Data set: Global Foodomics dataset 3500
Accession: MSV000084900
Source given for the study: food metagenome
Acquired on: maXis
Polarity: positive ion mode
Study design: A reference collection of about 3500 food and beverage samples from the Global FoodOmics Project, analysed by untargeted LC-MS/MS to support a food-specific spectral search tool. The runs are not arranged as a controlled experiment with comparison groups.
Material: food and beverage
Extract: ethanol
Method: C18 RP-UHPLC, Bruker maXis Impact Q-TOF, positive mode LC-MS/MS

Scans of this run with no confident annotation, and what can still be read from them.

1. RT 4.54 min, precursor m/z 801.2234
177.055 | 999 C10H9O3+,
317.067 | 276 C16H13O7+,
339.109 | 127 C16H19O8+,
178.058 | 113,
321.097 | 95 C16H17O7+,
145.028 | 57 C9H5O2+,
318.069 | 47
[M+H]+ of C38H40O19; a weak lead is COc1cc(C=CC(=O)OCC2OC(Oc3c(-c4ccc(O)c(OC)c4)oc4cc(O)cc(O)c4c3=O)C(OC3OC(C)C(O)C(O)C3O)C(O)C2O)ccc1O or something close to it. Class: Flavonoids.

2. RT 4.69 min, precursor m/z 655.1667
177.055 | 999 C10H9O3+,
317.066 | 250 C16H13O7+,
178.059 | 129,
145.029 | 118 C9H5O2+,
321.098 | 81 C16H17O7+,
318.069 | 50
[M+H]+ of C32H30O15; a weak lead is isorhamnetin 3-O-(6"-O-feruloyl)-glucoside, COc1cc(C=CC(=O)OCC2OC(Oc3c(-c4ccc(O)c(OC)c4)oc4cc(O)cc(O)c4c3=O)C(O)C(O)C2O)ccc1O or something close to it. Class: Flavonoids.
Ranked candidates for C32H30O15 [M+H]+: 39% isorhamnetin 3-O-(6"-O-feruloyl)-glucoside, COc1cc(C=CC(=O)OCC2OC(Oc3c(-c4ccc(O)c(OC)c4)oc4cc(O)cc(O)c4c3=O)C(O)C(O)C2O)ccc1O | 4% COc1cc(O)c2c(=O)c(OC3OC(COC(=O)C=Cc4ccc(O)c(OC)c4)C(O)C(O)C3O)c(-c3ccc(O)c(O)c3)oc2c1 (in silico) | 57% something else

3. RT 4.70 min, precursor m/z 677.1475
677.148 | 999 C32H30NaO15+ (precursor),
361.088 | 274 C25H13O3+,
338.041 | 140 C16H11NaO7+•,
339.047 | 111 C16H12NaO7+,
633.347 | 99,
177.055 | 57 C10H9O3+,
362.087 | 43,
340.050 | 30,
591.333 | 29,
634.355 | 29
[M+Na]+ of C32H30O15; a weak lead is isorhamnetin 3-O-(6"-O-feruloyl)-glucoside, COc1cc(C=CC(=O)OCC2OC(Oc3c(-c4ccc(O)c(OC)c4)oc4cc(O)cc(O)c4c3=O)C(O)C(O)C2O)ccc1O or something close to it. Class: Flavonoids. This ion alone may not settle the call.

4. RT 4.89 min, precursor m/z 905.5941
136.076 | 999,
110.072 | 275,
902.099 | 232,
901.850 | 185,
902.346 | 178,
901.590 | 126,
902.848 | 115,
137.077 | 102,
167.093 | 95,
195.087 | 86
Fragments with one fitting formula: 167.093 C7H11N4O+, 136.076 C8H10NO+, 110.072 C5H8N3+. Possible markers: 136.076 (tyrosine immonium), 110.072 (histidine immonium).

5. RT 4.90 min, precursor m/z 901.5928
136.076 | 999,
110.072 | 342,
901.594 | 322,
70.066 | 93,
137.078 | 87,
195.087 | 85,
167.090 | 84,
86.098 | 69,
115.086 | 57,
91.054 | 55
Fragments with one fitting formula: 136.076 C8H10NO+, 110.072 C5H8N3+, 91.054 C7H7+. Possible markers: 136.076 (tyrosine immonium), 110.072 (histidine immonium).

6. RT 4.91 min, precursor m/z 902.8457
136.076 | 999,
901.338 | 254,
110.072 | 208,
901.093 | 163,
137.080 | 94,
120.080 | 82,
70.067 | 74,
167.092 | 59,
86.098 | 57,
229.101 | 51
Fragments with one fitting formula: 136.076 C8H10NO+, 110.072 C5H8N3+. Possible markers: 136.076 (tyrosine immonium), 110.072 (histidine immonium).

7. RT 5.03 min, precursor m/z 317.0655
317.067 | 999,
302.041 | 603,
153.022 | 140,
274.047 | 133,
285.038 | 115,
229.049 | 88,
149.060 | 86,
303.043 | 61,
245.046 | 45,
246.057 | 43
Tentative composition C16H13O7+. This scan alone may not settle the call.

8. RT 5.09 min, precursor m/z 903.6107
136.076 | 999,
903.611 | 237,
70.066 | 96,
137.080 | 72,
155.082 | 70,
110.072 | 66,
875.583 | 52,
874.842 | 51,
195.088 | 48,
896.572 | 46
Fragments with one fitting formula: 155.082 C7H11N2O2+, 136.076 C8H10NO+, 110.072 C5H8N3+. Possible markers: 136.076 (tyrosine immonium).

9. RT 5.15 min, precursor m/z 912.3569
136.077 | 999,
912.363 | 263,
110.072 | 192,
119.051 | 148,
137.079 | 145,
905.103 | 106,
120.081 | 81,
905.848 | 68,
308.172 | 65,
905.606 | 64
Fragments with one fitting formula: 120.081 C8H10N+.

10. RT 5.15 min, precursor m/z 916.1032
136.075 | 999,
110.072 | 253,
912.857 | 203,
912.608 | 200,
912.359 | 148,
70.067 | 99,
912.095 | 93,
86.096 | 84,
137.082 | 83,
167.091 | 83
Fragments with one fitting formula: 167.091 C6H15O5+, 137.082 C6H9N4+, 136.075 C8H10NO+, 110.072 C5H8N3+. Possible markers: 136.075 (tyrosine immonium), 110.072 (histidine immonium).

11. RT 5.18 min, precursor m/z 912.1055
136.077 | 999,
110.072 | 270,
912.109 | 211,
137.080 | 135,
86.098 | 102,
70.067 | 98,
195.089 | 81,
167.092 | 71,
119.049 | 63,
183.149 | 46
Fragments with one fitting formula: 167.092 C6H15O5+, 110.072 C5H8N3+. Possible markers: 110.072 (histidine immonium).

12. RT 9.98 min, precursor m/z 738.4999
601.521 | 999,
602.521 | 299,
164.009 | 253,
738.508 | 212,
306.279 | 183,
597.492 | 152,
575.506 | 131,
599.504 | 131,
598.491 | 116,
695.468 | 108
Tentative composition C41H71NO8P+. The selected precursor is its M+2 isotope peak.

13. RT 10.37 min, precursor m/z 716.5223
575.504 | 999 C37H67O4+,
576.508 | 464,
577.516 | 141,
599.505 | 80,
621.481 | 80,
313.274 | 78 C19H37O3+,
239.238 | 69 C16H31O+,
263.238 | 66 C18H31O+,
184.073 | 63 C5H15NO4P+,
109.104 | 61
Composition C39H75NO8P+; not identified further. Class: Glycerophospholipids. This scan alone may not settle the call.

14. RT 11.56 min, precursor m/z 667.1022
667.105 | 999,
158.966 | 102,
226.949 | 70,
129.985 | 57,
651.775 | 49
Reads as inorganic or metal-containing ion.

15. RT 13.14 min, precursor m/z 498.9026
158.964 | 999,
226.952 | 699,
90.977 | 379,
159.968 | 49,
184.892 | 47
Reads as salt cluster ion (C7H3O10F6Na6+).

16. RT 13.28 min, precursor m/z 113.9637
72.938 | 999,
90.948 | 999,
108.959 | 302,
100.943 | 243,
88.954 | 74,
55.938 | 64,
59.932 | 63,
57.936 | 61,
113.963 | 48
Reads as inorganic or metal-containing ion.

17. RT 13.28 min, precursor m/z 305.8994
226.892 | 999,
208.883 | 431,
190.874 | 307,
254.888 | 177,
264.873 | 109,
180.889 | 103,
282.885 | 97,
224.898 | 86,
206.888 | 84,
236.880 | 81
Reads as inorganic or metal-containing ion. This scan alone may not settle the call.
